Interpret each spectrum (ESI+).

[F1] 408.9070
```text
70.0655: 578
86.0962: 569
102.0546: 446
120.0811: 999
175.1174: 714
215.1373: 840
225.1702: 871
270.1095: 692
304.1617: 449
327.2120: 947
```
By mass alone: 102.0546 C4H8NO2+, 86.0962 C5H12N+, 70.0655 C4H8N+. Possible markers: 86.0962 (leucine or isoleucine immonium), 70.0655 (proline immonium). Elutes at 3.3 min.

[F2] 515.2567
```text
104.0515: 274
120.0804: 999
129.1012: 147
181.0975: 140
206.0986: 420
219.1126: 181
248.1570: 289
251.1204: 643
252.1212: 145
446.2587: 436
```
Not annotated. Elutes at 3.3 min.

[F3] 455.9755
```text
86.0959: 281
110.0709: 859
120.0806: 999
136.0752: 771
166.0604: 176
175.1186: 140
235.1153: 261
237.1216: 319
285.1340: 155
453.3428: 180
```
By mass alone: 136.0752 C8H10NO+, 86.0959 C5H12N+. Possible markers: 136.0752 (tyrosine immonium), 86.0959 (leucine or isoleucine immonium). Elutes at 3.3 min.

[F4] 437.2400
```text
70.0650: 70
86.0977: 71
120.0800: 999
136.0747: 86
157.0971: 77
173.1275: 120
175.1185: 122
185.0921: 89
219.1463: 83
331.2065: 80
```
C21H33N4O6+; most likely C21H32N4O6 as [M+H]+. No structure assigned. Class: Polypeptides. A better scan would help confirm this. Elutes at 3.3 min.

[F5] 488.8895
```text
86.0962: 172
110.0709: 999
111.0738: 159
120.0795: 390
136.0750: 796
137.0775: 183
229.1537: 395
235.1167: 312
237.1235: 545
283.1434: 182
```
By mass alone: 86.0962 C5H12N+. Possible markers: 86.0962 (leucine or isoleucine immonium). Elutes at 3.4 min.

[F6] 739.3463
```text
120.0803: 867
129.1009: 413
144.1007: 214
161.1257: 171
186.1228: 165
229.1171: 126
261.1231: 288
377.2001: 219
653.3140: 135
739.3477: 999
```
Unknown. Elutes at 3.4 min.

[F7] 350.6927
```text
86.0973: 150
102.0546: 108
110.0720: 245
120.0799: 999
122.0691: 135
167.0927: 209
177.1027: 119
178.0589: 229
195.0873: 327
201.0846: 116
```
By mass alone: 102.0546 C4H8NO2+. Elutes at 3.4 min.

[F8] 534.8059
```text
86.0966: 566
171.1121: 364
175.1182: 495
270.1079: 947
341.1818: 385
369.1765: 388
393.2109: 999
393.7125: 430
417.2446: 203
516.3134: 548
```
By mass alone: 86.0966 C5H12N+. Possible markers: 86.0966 (leucine or isoleucine immonium). Elutes at 3.4 min.

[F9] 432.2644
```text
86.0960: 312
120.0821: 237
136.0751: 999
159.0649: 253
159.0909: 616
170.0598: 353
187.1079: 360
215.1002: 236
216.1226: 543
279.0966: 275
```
By mass alone: 159.0909 C10H11N2+, 86.0960 C5H12N+. Possible markers: 159.0909 (tryptophan immonium), 86.0960 (leucine or isoleucine immonium). Elutes at 3.4 min.

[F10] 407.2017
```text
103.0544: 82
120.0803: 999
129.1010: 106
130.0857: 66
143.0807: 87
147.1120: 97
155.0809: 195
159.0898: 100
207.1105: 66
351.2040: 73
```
By mass alone: 155.0809 C7H11N2O2+, 147.1120 C6H15N2O2+, 143.0807 C6H11N2O2+, 103.0544 C8H7+. Elutes at 3.5 min.

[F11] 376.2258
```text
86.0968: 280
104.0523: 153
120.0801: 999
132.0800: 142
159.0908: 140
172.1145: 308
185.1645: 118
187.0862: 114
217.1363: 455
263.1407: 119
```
Tentatively Met-Leu-Leu, CSCCC(N)C(=O)NC(CC(C)C)C(=O)NC(CC(C)C)C(=O)O or a related isomer (C17H33N3O4S, [M+H]+). A better scan would help confirm this. Elutes at 3.5 min.

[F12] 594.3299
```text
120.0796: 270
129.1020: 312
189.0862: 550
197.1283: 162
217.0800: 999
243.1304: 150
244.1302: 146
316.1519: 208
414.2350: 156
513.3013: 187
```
By mass alone: 129.1020 C6H13N2O+. Elutes at 3.5 min.

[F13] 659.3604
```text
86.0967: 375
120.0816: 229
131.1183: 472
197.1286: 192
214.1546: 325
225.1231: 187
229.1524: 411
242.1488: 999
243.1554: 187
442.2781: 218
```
By mass alone: 86.0967 C5H12N+. Possible markers: 86.0967 (leucine or isoleucine immonium). Elutes at 3.5 min.

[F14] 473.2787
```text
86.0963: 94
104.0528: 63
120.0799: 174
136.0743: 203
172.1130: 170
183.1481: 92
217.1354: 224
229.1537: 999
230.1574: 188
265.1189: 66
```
C22H41N4O5S+; most likely C22H40N4O5S as [M+H]+. No structure assigned. Elutes at 3.5 min.

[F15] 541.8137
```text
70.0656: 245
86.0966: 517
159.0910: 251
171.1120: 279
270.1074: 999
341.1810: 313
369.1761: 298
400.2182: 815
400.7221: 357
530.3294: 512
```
By mass alone: 159.0910 C10H11N2+, 86.0966 C5H12N+, 70.0656 C4H8N+. Possible markers: 159.0910 (tryptophan immonium), 86.0966 (leucine or isoleucine immonium), 70.0656 (proline immonium). Elutes at 3.6 min.

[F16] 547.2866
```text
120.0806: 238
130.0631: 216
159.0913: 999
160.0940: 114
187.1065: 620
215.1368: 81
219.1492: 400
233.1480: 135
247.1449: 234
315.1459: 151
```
Main product ions: 233.1480 C10H21N2O4+, 219.1492 C13H19N2O+, 187.1065 C8H15N2O3+, 159.0913 C10H11N2+. C26H39N6O7+; most likely C26H38N6O7 as [M+H]+. No structure assigned. Elutes at 3.6 min.

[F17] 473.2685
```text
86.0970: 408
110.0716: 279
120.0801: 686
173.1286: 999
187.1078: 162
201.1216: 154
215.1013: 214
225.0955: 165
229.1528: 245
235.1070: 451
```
No annotation. Elutes at 3.6 min.

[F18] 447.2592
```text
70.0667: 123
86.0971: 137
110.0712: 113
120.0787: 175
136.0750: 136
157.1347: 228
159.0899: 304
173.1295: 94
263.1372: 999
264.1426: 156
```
C23H35N4O5+; most likely C23H34N4O5 as [M+H]+. No structure assigned. A better scan would help confirm this. Elutes at 3.6 min.
Possible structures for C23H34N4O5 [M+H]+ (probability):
  12% CC(C)CC(NC(=O)C(C)N)C(=O)N1CCCC1C(=O)NC(Cc1ccccc1)C(=O)O
  5% CCC(C)C(NC(=O)C(C)N)C(=O)N1CCCC1C(=O)NC(Cc1ccccc1)C(=O)O (in silico)
  83% something else

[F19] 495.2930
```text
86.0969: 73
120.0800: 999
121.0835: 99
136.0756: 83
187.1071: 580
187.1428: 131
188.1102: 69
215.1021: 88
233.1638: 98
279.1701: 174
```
By mass alone: 136.0756 C8H10NO+, 86.0969 C5H12N+. Elutes at 3.6 min.

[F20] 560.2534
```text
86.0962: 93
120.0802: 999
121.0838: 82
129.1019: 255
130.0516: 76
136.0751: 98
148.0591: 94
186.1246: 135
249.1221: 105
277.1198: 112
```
By mass alone: 136.0751 C8H10NO+, 129.1019 C6H13N2O+, 86.0962 C5H12N+. Elutes at 3.6 min.

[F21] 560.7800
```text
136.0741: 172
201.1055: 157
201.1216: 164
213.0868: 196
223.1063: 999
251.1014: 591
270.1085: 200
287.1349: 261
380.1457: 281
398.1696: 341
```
Not annotated. Elutes at 3.7 min.

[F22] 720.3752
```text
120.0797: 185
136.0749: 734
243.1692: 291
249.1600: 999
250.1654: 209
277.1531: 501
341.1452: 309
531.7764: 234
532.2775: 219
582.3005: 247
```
Unknown. Elutes at 3.8 min.

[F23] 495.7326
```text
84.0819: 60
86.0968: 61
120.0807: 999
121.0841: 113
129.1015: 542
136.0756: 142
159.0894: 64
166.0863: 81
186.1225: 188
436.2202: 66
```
By mass alone: 166.0863 C9H12NO2+, 136.0756 C8H10NO+, 86.0968 C5H12N+. Elutes at 3.8 min.

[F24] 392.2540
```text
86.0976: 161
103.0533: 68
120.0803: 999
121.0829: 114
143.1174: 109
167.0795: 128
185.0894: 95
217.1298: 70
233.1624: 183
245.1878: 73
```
Assigned ions: 143.1174 C7H15N2O+, 103.0533 C8H7+. Tentatively Phe-Ile-Leu, CCC(C)C(NC(=O)C(N)Cc1ccccc1)C(=O)NC(CC(C)C)C(=O)O or a related isomer (C21H33N3O4, [M+H]+). Class: Polypeptides. Elutes at 3.8 min.

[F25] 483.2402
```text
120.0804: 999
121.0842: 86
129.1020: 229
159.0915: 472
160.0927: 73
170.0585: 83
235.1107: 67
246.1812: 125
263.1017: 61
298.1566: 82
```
By mass alone: 129.1020 C6H13N2O+. Elutes at 3.9 min.

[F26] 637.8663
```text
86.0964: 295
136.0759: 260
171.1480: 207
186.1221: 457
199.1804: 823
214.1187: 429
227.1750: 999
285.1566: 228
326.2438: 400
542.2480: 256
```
By mass alone: 136.0759 C8H10NO+, 86.0964 C5H12N+. Possible markers: 136.0759 (tyrosine immonium), 86.0964 (leucine or isoleucine immonium). Elutes at 3.9 min.

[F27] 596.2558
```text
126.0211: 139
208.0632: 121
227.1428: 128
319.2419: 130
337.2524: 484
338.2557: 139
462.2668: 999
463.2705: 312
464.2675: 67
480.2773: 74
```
Tentatively 3-Sulfocholyltaurine, CC(CCC(=O)NCCS(=O)(=O)O)C1CCC2C3C(O)CC4CC(OS(=O)(=O)O)CCC4(C)C3CC(O)C12C or a related isomer (C26H45NO10S2, [M+H]+). Class: Steroids and steroid derivatives. Elutes at 3.9 min.
Possible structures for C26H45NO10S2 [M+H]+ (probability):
  40% 3-Sulfocholyltaurine, CC(CCC(=O)NCCS(=O)(=O)O)C1CCC2C3C(O)CC4CC(OS(=O)(=O)O)CCC4(C)C3CC(O)C12C
  13% CC(CCC(=O)NCCS(=O)(=O)O)C1CCC2C3C(OS(=O)(=O)O)CC4CC(O)CCC4(C)C3CC(O)C12C
  6% CC(CCC(=O)NCCS(=O)(=O)O)C1CCC2C3C(OS(=O)(=O)O)C(O)C4CC(O)CCC4(C)C3CCC12C
  41% something else

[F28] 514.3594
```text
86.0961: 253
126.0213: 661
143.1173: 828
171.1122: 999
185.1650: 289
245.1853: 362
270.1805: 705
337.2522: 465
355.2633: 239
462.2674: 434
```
C25H48N5O6+; most likely C25H47N5O6 as [M+H]+. No structure assigned. A better scan would help confirm this. Elutes at 4.0 min.

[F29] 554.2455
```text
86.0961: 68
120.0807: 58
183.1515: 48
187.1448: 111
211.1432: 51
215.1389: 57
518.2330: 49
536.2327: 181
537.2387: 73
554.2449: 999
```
Mass differences fit H2O to 536.2327. By mass alone: 86.0961 C5H12N+. Possible markers: 86.0961 (leucine or isoleucine immonium). Elutes at 4.0 min.

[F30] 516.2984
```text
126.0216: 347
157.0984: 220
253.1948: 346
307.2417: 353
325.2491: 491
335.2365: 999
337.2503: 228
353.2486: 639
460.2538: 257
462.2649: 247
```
Assigned ions: 462.2649 C26H40NO4S+, 353.2486 C21H37O2S+, 335.2365 C24H31O+, 307.2417 C23H31+, 253.1948 C19H25+, 126.0216 C2H8NO3S+. C26H46NO7S+; most likely C26H45NO7S as [M+H]+. No structure assigned. Class: Steroids and steroid derivatives. Elutes at 4.1 min.
Possible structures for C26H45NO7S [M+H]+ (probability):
  6% CC(CCC(=O)O)C1CCC2C3C(O)CC4CC(NCCS(=O)(=O)O)CCC4(C)C3CC(O)C12C
  5% taurohyocholic acid, CC(CCC(=O)NCCS(=O)(=O)O)C1CCC2C3C(O)C(O)C4CC(O)CCC4(C)C3CCC12C
  3% CC(CCC(=O)NCCS(=O)(=O)O)C1CCC2C3(O)CCC4CC(O)CCC4(C)C3CC(O)C12C
  86% something else

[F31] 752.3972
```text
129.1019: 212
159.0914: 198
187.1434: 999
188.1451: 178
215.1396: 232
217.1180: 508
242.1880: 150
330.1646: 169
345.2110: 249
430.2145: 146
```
By mass alone: 159.0914 C10H11N2+, 129.1019 C6H13N2O+. Possible markers: 159.0914 (tryptophan immonium). Elutes at 4.1 min.

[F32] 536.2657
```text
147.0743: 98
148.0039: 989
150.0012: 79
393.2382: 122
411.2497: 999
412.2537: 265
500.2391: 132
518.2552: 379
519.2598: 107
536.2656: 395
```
Tentatively CC(CCC(=O)NCCS(=O)(=O)O)C1CCC2C3C(O)CC4CC(O)CCC4(C)C3CC(=O)C12C or a related isomer (C26H43NO7S, [M+Na]+). Class: Steroids and steroid derivatives. Elutes at 4.1 min.

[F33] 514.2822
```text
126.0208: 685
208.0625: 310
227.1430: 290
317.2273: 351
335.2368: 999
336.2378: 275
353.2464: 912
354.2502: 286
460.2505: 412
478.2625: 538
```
Main product ions: 353.2464 C24H33O2+, 335.2368 C24H31O+, 126.0208 C2H8NO3S+. Tentatively 7-oxo-taurodeoxycholate, CC(CCC(=O)NCCS(=O)(=O)O)C1CCC2C3C(=O)CC4CC(O)CCC4(C)C3CC(O)C12C (C26H43NO7S, [M+H]+). Class: Steroids and steroid derivatives. Elutes at 4.1 min.
Possible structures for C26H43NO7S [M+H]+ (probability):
  69% 7-oxo-taurodeoxycholate, CC(CCC(=O)NCCS(=O)(=O)O)C1CCC2C3C(=O)CC4CC(O)CCC4(C)C3CC(O)C12C
  31% something else

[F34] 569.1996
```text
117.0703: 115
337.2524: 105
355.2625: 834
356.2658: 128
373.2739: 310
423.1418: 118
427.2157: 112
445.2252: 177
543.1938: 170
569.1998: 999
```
Composition C28H34NaO11+; not identified further. A better scan would help confirm this. Elutes at 4.5 min.

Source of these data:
Organism or sample type: Mus musculus
Acquired on: impact
Preparation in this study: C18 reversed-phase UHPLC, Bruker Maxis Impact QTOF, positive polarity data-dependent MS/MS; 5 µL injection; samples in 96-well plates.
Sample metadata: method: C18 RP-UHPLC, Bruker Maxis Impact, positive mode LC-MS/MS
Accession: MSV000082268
